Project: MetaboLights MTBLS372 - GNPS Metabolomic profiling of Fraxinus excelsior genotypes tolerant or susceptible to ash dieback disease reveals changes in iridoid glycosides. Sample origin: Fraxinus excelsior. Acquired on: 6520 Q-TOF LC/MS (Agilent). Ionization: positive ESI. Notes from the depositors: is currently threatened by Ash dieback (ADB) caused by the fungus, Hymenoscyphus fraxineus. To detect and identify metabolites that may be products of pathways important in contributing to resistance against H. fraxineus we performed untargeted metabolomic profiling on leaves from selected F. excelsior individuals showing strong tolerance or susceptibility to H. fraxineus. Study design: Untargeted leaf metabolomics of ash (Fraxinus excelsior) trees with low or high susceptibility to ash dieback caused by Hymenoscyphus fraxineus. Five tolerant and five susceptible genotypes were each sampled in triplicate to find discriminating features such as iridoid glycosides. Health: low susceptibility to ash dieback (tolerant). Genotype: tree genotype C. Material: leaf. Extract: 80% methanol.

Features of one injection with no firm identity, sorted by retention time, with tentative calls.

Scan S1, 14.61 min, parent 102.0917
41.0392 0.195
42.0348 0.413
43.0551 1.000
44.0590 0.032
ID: Best ion formula, uncertain: C5H12NO+.
Assigned peaks: 43.0551: C3H7+ | 42.0348: C2H4N+ | 41.0392: C3H5+

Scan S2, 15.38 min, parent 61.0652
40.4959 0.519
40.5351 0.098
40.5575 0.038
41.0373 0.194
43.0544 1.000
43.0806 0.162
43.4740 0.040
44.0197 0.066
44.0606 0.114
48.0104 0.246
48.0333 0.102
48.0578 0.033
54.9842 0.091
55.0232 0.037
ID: Best ion formula, uncertain: C3H9O+. A better scan would help confirm this.

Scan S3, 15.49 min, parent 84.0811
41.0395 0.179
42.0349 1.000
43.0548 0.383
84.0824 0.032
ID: Composition C5H10N+; not identified further.
